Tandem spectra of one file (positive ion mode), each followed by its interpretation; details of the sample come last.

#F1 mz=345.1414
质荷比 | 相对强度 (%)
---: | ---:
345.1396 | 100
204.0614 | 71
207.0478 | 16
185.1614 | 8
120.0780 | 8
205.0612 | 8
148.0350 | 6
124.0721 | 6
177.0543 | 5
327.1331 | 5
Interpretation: Tentative composition C18H21N2O5+. A better scan would help confirm this. RT 3.1 min.

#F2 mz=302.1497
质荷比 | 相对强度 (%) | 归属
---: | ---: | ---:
159.0901 | 100 | C10H11N2+ loss of C6H9NO3
132.0793 | 42 | C9H10N+ loss of C7H10N2O3
130.0636 | 21 | C9H8N+ loss of C7H12N2O3
170.0583 | 20 | C11H8NO+ loss of C5H12N2O2
160.0922 | 13 | 
144.0782 | 12 | 
114.0537 | 11 | C5H8NO2+ loss of C11H12N2O
84.0799 | 11 | C5H10N+
116.0679 | 11 | 
142.0609 | 10 | 
118.0611 | 8 | 
133.0816 | 7 | 
125.0713 | 6 | 
172.0740 | 5 | C11H10NO+ loss of C5H10N2O2
143.0721 | 4 | 
208.0991 | 4 | 
257.1213 | 4 | 
Interpretation: [M+H]+ of C16H19N3O3; probably trp-pro, NC(Cc1c[nH]c2ccccc12)C(=O)N1CCCC1C(=O)O or a near isomer. Class: Carboxylic acids and derivatives. Confidence 0.84. RT 2.7 min.
Possible structures for C16H19N3O3 [M+H]+ (probability): trp-pro, NC(Cc1c[nH]c2ccccc12)C(=O)N1CCCC1C(=O)O, p=84% | not listed, p=16%

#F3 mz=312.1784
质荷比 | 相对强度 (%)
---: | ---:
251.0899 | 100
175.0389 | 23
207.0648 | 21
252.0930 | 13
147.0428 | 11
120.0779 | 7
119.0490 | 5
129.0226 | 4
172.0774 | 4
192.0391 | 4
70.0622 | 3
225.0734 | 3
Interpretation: Tentative composition C16H26NO5+. A better scan would help confirm this. Much of the strong signal is not assigned to this ion. RT 2.6 min.

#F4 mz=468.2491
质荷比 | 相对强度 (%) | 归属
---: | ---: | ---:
344.1720 | 100 | 
345.1757 | 23 | 
343.1646 | 20 | 
285.1573 | 18 | C17H21N2O2+ loss of C9H13NO3
468.2509 | 10 | 
466.2911 | 7 | 
110.0700 | 4 | C5H8N3+
271.1417 | 4 | C16H19N2O2+ loss of C10H15NO3
286.1636 | 4 | 
156.0757 | 3 | 
346.1772 | 3 | 
447.0963 | 2 | 
Interpretation: Tentative composition C26H34N3O5+. A better scan would help confirm this. Confidence 0.74. RT 3.8 min.

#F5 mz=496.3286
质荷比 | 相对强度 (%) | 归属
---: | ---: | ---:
448.2589 | 100 | 
252.1737 | 51 | C18H22N+
465.2889 | 35 | 
361.1931 | 34 | 
449.2656 | 31 | C27H35N3O3+•
127.0488 | 28 | C5H7N2O2+
214.1175 | 25 | C9H16N3O3+
352.2381 | 21 | C24H32O2+•
496.3258 | 21 | precursor
100.0737 | 18 | 
228.1336 | 14 | C10H18N3O3+
466.2851 | 14 | 
131.0833 | 14 | C10H11+
197.0938 | 14 | C14H13O+
120.0797 | 13 | C8H10N+
378.2190 | 10 | 
253.1781 | 9 | 
439.3021 | 9 | C26H39N4O2+ loss of C2H3NO
Interpretation: Tentative composition C28H42N5O3+. Class: Carboxylic acids and derivatives. Confidence 0.89. RT 3.2 min.

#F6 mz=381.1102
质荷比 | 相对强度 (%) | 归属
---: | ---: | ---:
304.0258 | 100 | C14H10NO5S+ loss of C3H11NO
240.0644 | 79 | C14H10NO3+ loss of C3H11NO3S
241.0693 | 29 | 
321.0514 | 20 | C14H13N2O5S+ loss of C3H8O
196.0748 | 19 | C13H10NO+ loss of C4H11NO5S
168.0549 | 17 | 
196.0038 | 14 | C8H6NO3S+ loss of C9H15NO3
305.0317 | 13 | 
194.0565 | 10 | 
166.0839 | 8 | C9H12NO2+
222.0533 | 7 | C14H8NO2+ loss of C3H13NO4S
156.0803 | 6 | C11H10N+
169.0632 | 6 | 
239.0498 | 5 | C15H11OS+ loss of C2H10N2O5
166.0595 | 5 | 
124.0733 | 5 | C7H10NO+
223.0583 | 5 | C11H11O5+ loss of C6H10N2OS
195.0650 | 4 | 
Interpretation: Likely formula C17H20N2O6S ([M+H]+, ion C17H21N2O6S+). Class: Benzene and substituted derivatives. Confidence 0.79. RT 3.9 min.
Possible structures for C17H20N2O6S [M+H]+ (probability): 3-(3-hydroxybutylamino)-4-phenoxy-5-sulfamoylbenzoic acid, CC(O)CCNc1cc(C(=O)O)cc(S(N)(=O)=O)c1Oc1ccccc1, p=31% | not listed, p=69%

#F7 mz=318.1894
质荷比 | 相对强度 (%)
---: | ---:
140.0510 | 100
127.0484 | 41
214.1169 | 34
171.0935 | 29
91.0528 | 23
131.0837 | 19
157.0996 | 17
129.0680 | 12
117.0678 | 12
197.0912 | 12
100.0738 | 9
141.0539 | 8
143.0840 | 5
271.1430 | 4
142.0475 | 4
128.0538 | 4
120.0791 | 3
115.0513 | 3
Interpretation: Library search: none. No formula scored well. Small ions: 157.0996 C12H13+, 143.0840 C11H11+, 91.0528 C7H7+. Possible markers: 91.0528 (benzyl or tropylium). RT 4.1 min.

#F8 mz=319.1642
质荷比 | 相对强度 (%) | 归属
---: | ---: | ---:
148.0740 | 100 | C9H10NO+ loss of C8H13NO3
166.0839 | 64 | C9H12NO2+ loss of C8H11NO2
194.0793 | 52 | C10H12NO3+ loss of C7H11NO
134.0580 | 13 | C8H8NO+ loss of C9H15NO3
176.0689 | 11 | C10H10NO2+ loss of C7H13NO2
149.0776 | 11 | 
135.0652 | 9 | 
259.1408 | 7 | C15H19N2O2+ loss of C2H4O2
106.0625 | 7 | 
167.0864 | 7 | 
273.1553 | 5 | C16H21N2O2+ loss of CH2O2
132.0803 | 5 | C9H10N+ loss of C8H13NO4
195.0849 | 5 | 
177.0747 | 4 | 
124.0723 | 4 | 
283.1414 | 3 | 
136.0722 | 3 | 
231.1501 | 3 | 
Interpretation: Likely formula C17H22N2O4 ([M+H]+, ion C17H23N2O4+). Confidence 0.88. RT 3.7 min.

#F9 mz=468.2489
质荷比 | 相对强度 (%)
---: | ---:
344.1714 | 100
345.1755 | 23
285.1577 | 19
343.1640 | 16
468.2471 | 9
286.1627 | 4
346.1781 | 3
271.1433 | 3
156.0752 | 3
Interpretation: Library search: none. Formula candidates: C26H34N3O5+ (score 0.32, explains 94%). RT 3.8 min.

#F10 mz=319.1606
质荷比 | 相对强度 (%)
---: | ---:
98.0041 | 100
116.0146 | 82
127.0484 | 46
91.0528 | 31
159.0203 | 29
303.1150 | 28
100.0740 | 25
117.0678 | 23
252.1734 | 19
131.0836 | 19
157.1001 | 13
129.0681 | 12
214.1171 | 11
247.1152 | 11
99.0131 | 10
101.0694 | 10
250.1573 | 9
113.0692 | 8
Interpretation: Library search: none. No formula scored well. Small ions: 101.0694 C4H9N2O+. RT 4.4 min.

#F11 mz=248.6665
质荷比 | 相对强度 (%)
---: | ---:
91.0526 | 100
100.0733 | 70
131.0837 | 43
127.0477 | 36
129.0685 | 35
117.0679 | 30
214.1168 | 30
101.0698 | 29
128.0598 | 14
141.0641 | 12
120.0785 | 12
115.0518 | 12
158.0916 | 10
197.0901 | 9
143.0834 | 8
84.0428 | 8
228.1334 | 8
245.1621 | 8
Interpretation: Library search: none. No formula scored well. RT 3.2 min.

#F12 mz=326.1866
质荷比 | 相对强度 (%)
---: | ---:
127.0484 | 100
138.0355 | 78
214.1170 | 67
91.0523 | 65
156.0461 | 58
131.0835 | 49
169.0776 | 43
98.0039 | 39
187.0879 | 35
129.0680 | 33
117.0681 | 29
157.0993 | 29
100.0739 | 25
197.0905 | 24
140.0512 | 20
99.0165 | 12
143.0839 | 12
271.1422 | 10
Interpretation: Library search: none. No formula scored well. Small ions: 157.0993 C12H13+, 143.0839 C11H11+. RT 3.7 min.

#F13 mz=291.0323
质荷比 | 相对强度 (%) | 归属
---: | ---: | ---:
158.9744 | 100 | C7H5Cl2+ loss of C9H8O
160.9715 | 56 | 
145.0634 | 19 | C10H9O+ loss of C6H4Cl2
159.9780 | 7 | 
155.0588 | 7 | 
117.0678 | 5 | C9H9+ loss of C7H4Cl2O
132.0560 | 5 | 
256.0629 | 3 | 
162.9680 | 3 | 
221.0958 | 3 | 
131.0480 | 3 | 
122.9977 | 3 | 
162.0197 | 3 | 
107.0477 | 3 | 
Interpretation: Tentative composition C16H13Cl2O+. Confidence 0.89. RT 4.1 min.

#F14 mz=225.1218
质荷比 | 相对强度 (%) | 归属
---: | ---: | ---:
122.0218 | 100 | C6H4NO2+ loss of C5H13NO
136.1101 | 53 | C9H14N+ loss of C2H3NO3
134.0954 | 25 | C9H12N+ loss of C2H5NO3
152.0322 | 21 | C7H6NO3+ loss of C4H11N
80.0491 | 16 | C5H6N+ loss of C6H11NO3
86.0950 | 11 | C5H12N+ loss of C6H5NO3
162.0899 | 10 | C10H12NO+ loss of CH5NO2
108.0424 | 9 | C6H6NO+ loss of C5H11NO2
94.0277 | 7 | C5H4NO+ loss of C6H13NO2
108.0776 | 5 | 
146.0943 | 5 | C10H12N+ loss of CH5NO3
118.0641 | 4 | C8H8N+ loss of C3H9NO3
68.0492 | 4 | 
Interpretation: Likely formula C11H16N2O3 ([M+H]+, ion C11H17N2O3+). Confidence 0.82. RT 2.2 min.
Possible structures for C11H16N2O3 [M+H]+ (probability): NCCCCCn1c(C=O)ccc1C(=O)O (in silico), p=17% | not listed, p=83%

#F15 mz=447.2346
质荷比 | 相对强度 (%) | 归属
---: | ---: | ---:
447.2341 | 100 | precursor
327.1548 | 87 | 
98.0032 | 30 | 
328.1592 | 14 | 
445.2488 | 14 | 
335.2353 | 11 | 
343.1645 | 10 | 
155.0832 | 10 | C12H11+
404.3004 | 10 | 
214.1201 | 10 | 
127.0487 | 9 | 
353.2489 | 9 | 
273.2179 | 8 | 
430.3341 | 7 | 
143.0869 | 7 | 
303.1194 | 7 | C15H20NaO5+ loss of C8H16O2
345.1658 | 7 | 
304.1346 | 7 | 
Interpretation: [M+Na]+ of C23H36O7; best candidate, uncertain: pravastatin, CCC(C)C(=O)OC1CC(O)C=C2C=CC(C)C(CCC(O)CC(O)CC(=O)O)C21. A better scan would help confirm this. Confidence 0.60. RT 4.4 min.
Possible structures for C23H36O7 [M+Na]+ (probability): pravastatin, CCC(C)C(=O)OC1CC(O)C=C2C=CC(C)C(CCC(O)CC(O)CC(=O)O)C21, p=60% | CCC(C)C(=O)OC1CC=CC2=CC(O)C(C)C(CCC(O)CC(O)CC(=O)O)C21, p=11% | CCC(O)CC(O)C(C(=O)O)C1C(C)C=CC2=CC(O)CC(OC(=O)C(C)CC)C21, p=3% | CCC(C)C(=O)OC1(O)CC(O)C=C2C=CC(C)C(CCCCC(O)CC(=O)O)C21, p=3% | not listed, p=23%

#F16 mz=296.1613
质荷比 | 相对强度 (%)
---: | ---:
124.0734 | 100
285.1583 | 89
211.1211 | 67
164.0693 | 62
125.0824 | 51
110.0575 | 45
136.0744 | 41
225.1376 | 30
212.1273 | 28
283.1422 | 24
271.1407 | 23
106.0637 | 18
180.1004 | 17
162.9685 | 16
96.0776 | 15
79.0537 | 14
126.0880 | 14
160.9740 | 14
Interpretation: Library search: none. No formula scored well. Small ions: 106.0637 C7H8N+, 79.0537 C6H7+. RT 4.1 min.

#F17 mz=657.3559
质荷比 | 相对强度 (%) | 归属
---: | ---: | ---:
657.3547 | 100 | precursor
487.2676 | 45 | 
655.3380 | 23 | 
166.0833 | 9 | 
488.2742 | 9 | 
143.1152 | 6 | 
513.2029 | 6 | C26H30N6NaO2S+ loss of C9H20O
250.1598 | 6 | 
302.1547 | 5 | 
136.0742 | 5 | C8H10NO+
426.1838 | 5 | 
343.1640 | 5 | 
491.2545 | 5 | 
301.1658 | 5 | 
145.0977 | 5 | 
180.0996 | 4 | C10H14NO2+
609.3008 | 4 | 
533.2490 | 4 | 
Interpretation: Tentative composition C35H50N6NaO3S+. A better scan would help confirm this. Confidence 0.69. RT 4.2 min.
Possible structures for C35H50N6O3S [M+Na]+ (probability): CC(C)c1nc(CN(C)C(=O)NC(CCN2CCOCC2)C(=O)NC(CCC(N)Cc2ccccc2)Cc2ccccc2)cs1, p=29% | not listed, p=71%

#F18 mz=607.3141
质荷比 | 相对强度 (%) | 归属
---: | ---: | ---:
343.1636 | 100 | 
344.1684 | 33 | 
607.3119 | 29 | precursor
229.1544 | 9 | 
466.2296 | 9 | C26H32N3O5+ loss of C7H11NO2
464.2195 | 8 | C31H30NO3+ loss of C2H13N3O4
483.2361 | 6 | 
180.0988 | 6 | 
120.0794 | 5 | C8H10N+
345.1621 | 5 | C15H25N2O7+
467.2359 | 5 | C28H35O6+ loss of C5H8N4O
589.2975 | 5 | C33H41N4O6+ loss of H2O
465.2303 | 4 | C22H33N4O7+ loss of C11H10
590.3040 | 4 | 
482.2186 | 4 | 
136.0750 | 4 | 
215.1374 | 4 | 
468.2488 | 3 | 
Interpretation: Likely formula C33H42N4O7 ([M+H]+, ion C33H43N4O7+). Class: Tetrapyrroles and derivatives. Confidence 0.82. RT 3.7 min.

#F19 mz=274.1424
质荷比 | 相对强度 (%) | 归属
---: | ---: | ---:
189.0533 | 100 | C11H9O3+ loss of C5H11N
123.0426 | 33 | C7H7O2+ loss of C9H13NO
115.0518 | 30 | 
161.0584 | 28 | C10H9O2+ loss of C6H11NO
171.0430 | 27 | C11H7O2+ loss of C5H13NO
147.0422 | 26 | C9H7O2+ loss of C7H13NO
152.1056 | 20 | C9H14NO+ loss of C7H6O2
133.0623 | 19 | 
274.1424 | 17 | precursor
143.0490 | 16 | C10H7O+ loss of C6H13NO2
151.0968 | 14 | C9H13NO+•
190.0541 | 12 | 
105.0678 | 8 | C8H9+ loss of C8H11NO3
148.0446 | 7 | 
144.0534 | 7 | 
112.0754 | 7 | C6H10NO+ loss of C10H10O2
134.0689 | 4 | 
86.0945 | 4 | C5H12N+ loss of C11H8O3
Interpretation: [M+H]+ of C16H19NO3; best candidate, uncertain: O=C(C=CC=Cc1ccc(O)c(O)c1)N1CCCCC1. Confidence 0.65. RT 4.3 min.
Possible structures for C16H19NO3 [M+H]+ (probability): O=C(C=CC=Cc1ccc(O)c(O)c1)N1CCCCC1, p=65% | O=C(C=CC=Cc1cccc(O)c1O)N1CCCCC1 (in silico), p=3% | not listed, p=32%

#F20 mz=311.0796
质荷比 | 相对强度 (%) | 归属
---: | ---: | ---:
156.0754 | 100 | C6H10N3O2+ loss of C6H5NO2S
108.0425 | 38 | C6H6NO+
156.0092 | 32 | C6H6NO2S+ loss of C6H9N3O2
92.0479 | 16 | C6H6N+
218.0201 | 11 | C6H8N3O4S+ loss of C6H7N
311.0795 | 10 | precursor
160.9712 | 10 | 
154.0596 | 10 | C6H8N3O2+ loss of C6H7NO2S
173.0566 | 9 | 
245.1024 | 9 | C12H13N4O2+ loss of H2O2S
157.0756 | 6 | C10H9N2+ loss of C2H6N2O4S
230.0765 | 5 | 
127.0479 | 4 | 
155.0670 | 3 | 
141.0491 | 3 | 
109.0442 | 3 | 
159.9771 | 2 | 
80.0462 | 2 | 
Interpretation: Likely Sulfadimethoxine, COc1cc(NS(=O)(=O)c2ccc(N)cc2)nc(OC)n1 (C12H14N4O4S, [M+H]+). Class: Benzene and substituted derivatives. Confidence 0.78. RT 3.8 min.
Possible structures for C12H14N4O4S [M+H]+ (probability): Sulfadimethoxine, COc1cc(NS(=O)(=O)c2ccc(N)cc2)nc(OC)n1, p=78% | sulphamoprine, COc1cc(OC)nc(NS(=O)(=O)c2ccc(N)cc2)n1, p=9% | Sulfadoxine, COc1ncnc(NS(=O)(=O)c2ccc(N)cc2)c1OC, p=5% | not listed, p=8%

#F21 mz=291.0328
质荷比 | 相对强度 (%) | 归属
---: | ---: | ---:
158.9745 | 100 | C7H5Cl2+ loss of C9H8O
160.9716 | 69 | 
145.0635 | 14 | C10H9O+ loss of C6H4Cl2
155.0574 | 9 | 
159.9782 | 8 | 
117.0685 | 8 | C9H9+ loss of C7H4Cl2O
107.0471 | 5 | C7H7O+ loss of C9H6Cl2
162.0210 | 5 | 
127.0520 | 4 | 
122.9982 | 4 | 
132.0583 | 3 | 
161.9748 | 3 | 
115.0520 | 2 | 
174.9694 | 2 | 
162.9681 | 2 | 
241.0404 | 2 | 
Interpretation: Tentative composition C16H13Cl2O+. Confidence 0.89. RT 4.2 min.

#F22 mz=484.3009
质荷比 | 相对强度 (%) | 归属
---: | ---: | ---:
484.2996 | 100 | precursor
438.2950 | 31 | C23H40N3O5+ loss of CH2O2
110.0701 | 31 | C5H8N3+
156.0752 | 30 | C6H10N3O2+
251.0894 | 8 | C13H15O5+
466.2817 | 6 | 
439.3004 | 6 | 
166.0873 | 6 | 
269.1199 | 5 | 
84.0782 | 5 | 
299.0984 | 5 | C13H17NO7+•
180.1015 | 4 | C10H14NO2+
299.1329 | 4 | C14H21NO6+•
482.2858 | 4 | 
130.0628 | 4 | C9H8N+
197.1278 | 4 | C10H17N2O2+
136.0772 | 4 | 
357.1674 | 3 | 
Interpretation: Likely formula C24H41N3O7 ([M+H]+, ion C24H42N3O7+). Class: Carboxylic acids and derivatives. A better scan would help confirm this. Confidence 0.76. RT 3.7 min.

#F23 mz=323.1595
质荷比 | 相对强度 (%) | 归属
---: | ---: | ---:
164.0688 | 100 | C9H10NO2+ loss of C7H13NO3
136.0740 | 41 | C8H10NO+ loss of C8H13NO4
124.0738 | 24 | C7H10NO+ loss of C9H13NO4
182.0791 | 11 | C9H12NO3+ loss of C7H11NO2
165.0711 | 9 | 
96.0784 | 4 | 
125.0767 | 3 | 
137.0760 | 3 | 
183.0810 | 2 | 
Interpretation: Tentative composition C16H23N2O5+. Confidence 0.51. RT 3.1 min.

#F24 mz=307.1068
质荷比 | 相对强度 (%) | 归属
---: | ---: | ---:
261.1006 | 100 | C17H13N2O+ loss of CH2O2
164.0683 | 48 | C9H10NO2+ loss of C9H5NO
138.0896 | 33 | 
136.0739 | 32 | C8H10NO+ loss of C10H5NO2
307.1061 | 28 | precursor
262.1034 | 18 | 
142.0628 | 6 | C10H8N+ loss of C8H7NO3
152.0678 | 6 | 
124.0750 | 5 | 
122.0571 | 4 | 
263.1109 | 4 | 
137.0767 | 4 | 
165.0714 | 4 | 
146.0602 | 4 | 
167.0572 | 3 | 
182.0772 | 2 | 
233.1049 | 2 | 
254.0472 | 2 | 
Interpretation: Likely formula C18H14N2O3 ([M+H]+, ion C18H15N2O3+). Confidence 0.84. RT 3.4 min.

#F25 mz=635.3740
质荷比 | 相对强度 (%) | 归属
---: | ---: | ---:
448.2592 | 100 | 
465.2852 | 85 | 
449.2635 | 32 | 
466.2867 | 31 | 
361.1897 | 17 | 
214.1165 | 16 | C9H16N3O3+
127.0482 | 10 | C5H7N2O2+
447.2737 | 7 | 
197.0896 | 6 | C9H13N2O3+
635.3741 | 6 | precursor
362.1941 | 6 | 
467.2916 | 5 | 
450.2616 | 5 | 
252.1733 | 5 | 
131.0841 | 3 | 
171.0936 | 3 | 
343.1642 | 2 | 
100.0746 | 2 | 
Interpretation: Likely CC(C)c1nc(CN(C)C(=O)NC(CCN2CCOCC2)C(=O)NC(CCC(N)Cc2ccccc2)Cc2ccccc2)cs1 (C35H50N6O3S, [M+H]+). Class: Carboxylic acids and derivatives. Confidence 0.77. RT 4.2 min.
Possible structures for C35H50N6O3S [M+H]+ (probability): CC(C)c1nc(CN(C)C(=O)NC(CCN2CCOCC2)C(=O)NC(CCC(N)Cc2ccccc2)Cc2ccccc2)cs1, p=77% | not listed, p=23%

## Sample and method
Organism or sample type: Homo sapiens
MS platform: maXis
Preparation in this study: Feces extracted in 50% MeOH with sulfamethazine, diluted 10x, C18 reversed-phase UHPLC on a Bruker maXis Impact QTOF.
Sample metadata: extract: 50% methanol; treatment: no buffer; clinical group: HIV infection with opioid and methamphetamine addiction; method: C18 RP-UHPLC, Bruker maXis Impact; material: feces
Dataset: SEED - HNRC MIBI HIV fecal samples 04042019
